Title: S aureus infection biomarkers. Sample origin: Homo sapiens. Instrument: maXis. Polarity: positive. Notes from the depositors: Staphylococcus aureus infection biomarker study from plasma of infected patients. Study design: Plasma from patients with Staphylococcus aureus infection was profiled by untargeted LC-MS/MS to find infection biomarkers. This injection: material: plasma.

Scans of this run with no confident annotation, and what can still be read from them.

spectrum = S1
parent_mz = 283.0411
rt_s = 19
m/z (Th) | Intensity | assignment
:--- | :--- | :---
162.0214 | 9999 | C5H8NO3S+ from *SCC(NC(C)=O)C(=O)O
116.0159 | 4472 | C4H6NOS+
120.9949 | 2810 | C3H5O3S+
122.0270 | 2807 | C3H8NO2S+
150.0788 | 2617 | C8H10N2O+•
120.0085 | 1836 | 
163.0205 | 1222 | 
164.9178 | 1078 | 
164.0401 | 895 | 
164.0190 | 623 | C5H10NOS2+
END
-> [M+H]+ of C8H14N2O5S2, probably n-monoacetylcystine, CC(=O)NC(CSSCC(N)C(=O)O)C(=O)O. Class: Carboxylic acids and derivatives. Confidence 0.70.
Possible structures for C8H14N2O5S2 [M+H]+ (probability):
  n-monoacetylcystine, CC(=O)NC(CSSCC(N)C(=O)O)C(=O)O (70%)
  none of these (30%)

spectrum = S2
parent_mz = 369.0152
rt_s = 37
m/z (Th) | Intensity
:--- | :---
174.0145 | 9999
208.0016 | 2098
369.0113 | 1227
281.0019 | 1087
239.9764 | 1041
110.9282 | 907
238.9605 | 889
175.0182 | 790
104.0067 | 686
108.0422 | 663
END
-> Formula candidates: C15H8F3N2O4S+, score 0.27.

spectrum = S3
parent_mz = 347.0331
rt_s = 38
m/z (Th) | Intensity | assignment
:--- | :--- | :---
217.9928 | 9999 | C7H8NO3S2+
186.0181 | 6952 | 
347.0327 | 6303 | C10H16N2NaO6S2+ precursor
184.0024 | 5961 | 
305.0251 | 4548 | C10H13N2O5S2+ loss of H3NaO
260.0018 | 3579 | C7H11NNaO4S2+ loss of C3H5NO2
152.0310 | 2844 | C5H7NNaO3+
259.0156 | 2573 | 
160.0284 | 1577 | 
178.0377 | 1440 | C8H6N2O3+•
END
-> [M+Na]+ of C10H16N2O6S2; best candidate, uncertain: N,N'-Diacetyl-L-cystine, CC(=O)NC(CSSCC(NC(C)=O)C(=O)O)C(=O)O. Class: Carboxylic acids and derivatives. Confidence 0.67.
Possible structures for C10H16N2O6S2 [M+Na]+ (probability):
  N,N'-Diacetyl-L-cystine, CC(=O)NC(CSSCC(NC(C)=O)C(=O)O)C(=O)O (67%)
  none of these (33%)

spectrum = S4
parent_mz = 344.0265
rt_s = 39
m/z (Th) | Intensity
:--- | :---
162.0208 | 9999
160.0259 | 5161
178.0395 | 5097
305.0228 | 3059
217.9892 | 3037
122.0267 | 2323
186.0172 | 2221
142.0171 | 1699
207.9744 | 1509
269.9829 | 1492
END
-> Formula candidates: C9H12N3NaO8P+, score 0.27.

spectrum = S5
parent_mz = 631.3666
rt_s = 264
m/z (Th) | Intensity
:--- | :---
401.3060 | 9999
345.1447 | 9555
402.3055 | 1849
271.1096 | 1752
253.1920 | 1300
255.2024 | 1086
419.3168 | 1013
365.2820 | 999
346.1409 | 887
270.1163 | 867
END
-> The ion is C32H55O12+. A better scan would help confirm this.

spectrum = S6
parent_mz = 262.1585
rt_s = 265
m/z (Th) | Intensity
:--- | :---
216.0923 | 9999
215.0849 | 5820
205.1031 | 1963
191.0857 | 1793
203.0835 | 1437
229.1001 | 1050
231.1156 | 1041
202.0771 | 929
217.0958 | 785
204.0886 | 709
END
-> Precursor loses CH5N to 231.1156, C3H9N to 203.0835. Formula candidates: C19H20N+, score 0.72. If right, neutral C19H19N, [M+H]+. Assuming C19H20N+: peaks explained: 231.1156 C18H15+, 191.0857 C15H11+.

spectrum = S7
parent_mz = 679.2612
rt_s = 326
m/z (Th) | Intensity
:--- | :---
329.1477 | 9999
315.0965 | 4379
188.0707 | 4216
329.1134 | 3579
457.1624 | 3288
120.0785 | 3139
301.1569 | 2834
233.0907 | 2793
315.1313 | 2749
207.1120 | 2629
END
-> No annotation.

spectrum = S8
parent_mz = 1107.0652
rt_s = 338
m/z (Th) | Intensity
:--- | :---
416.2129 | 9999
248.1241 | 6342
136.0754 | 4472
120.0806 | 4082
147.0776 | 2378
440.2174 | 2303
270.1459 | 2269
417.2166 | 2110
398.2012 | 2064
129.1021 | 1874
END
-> Fragments with one fitting formula: 120.0806 C8H10N+. Possible markers: 120.0806 (phenylalanine immonium).

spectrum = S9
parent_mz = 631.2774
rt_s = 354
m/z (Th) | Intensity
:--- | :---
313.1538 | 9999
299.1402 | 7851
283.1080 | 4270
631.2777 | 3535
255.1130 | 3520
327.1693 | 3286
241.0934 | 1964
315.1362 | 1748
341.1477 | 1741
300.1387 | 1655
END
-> No annotation.

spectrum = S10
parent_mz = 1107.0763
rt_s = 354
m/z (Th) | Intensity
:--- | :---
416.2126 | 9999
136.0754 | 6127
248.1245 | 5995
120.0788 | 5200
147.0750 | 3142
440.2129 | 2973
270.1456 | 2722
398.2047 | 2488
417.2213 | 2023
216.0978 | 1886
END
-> Fragments with one fitting formula: 147.0750 C5H11N2O3+.

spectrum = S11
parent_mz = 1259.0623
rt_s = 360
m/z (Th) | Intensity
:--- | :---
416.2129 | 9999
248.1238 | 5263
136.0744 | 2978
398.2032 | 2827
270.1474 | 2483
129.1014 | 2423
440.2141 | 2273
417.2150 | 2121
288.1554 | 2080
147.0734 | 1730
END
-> No annotation.

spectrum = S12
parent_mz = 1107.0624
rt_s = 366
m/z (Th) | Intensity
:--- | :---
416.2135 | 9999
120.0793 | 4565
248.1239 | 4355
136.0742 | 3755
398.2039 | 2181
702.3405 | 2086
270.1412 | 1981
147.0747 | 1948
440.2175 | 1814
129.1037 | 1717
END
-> Unknown.

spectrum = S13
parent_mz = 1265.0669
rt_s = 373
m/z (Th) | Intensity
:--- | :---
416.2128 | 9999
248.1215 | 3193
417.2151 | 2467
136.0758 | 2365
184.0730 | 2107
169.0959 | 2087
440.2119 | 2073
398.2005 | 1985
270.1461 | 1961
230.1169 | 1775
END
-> Fragments with one fitting formula: 136.0758 C8H10NO+. Possible markers: 136.0758 (tyrosine immonium).
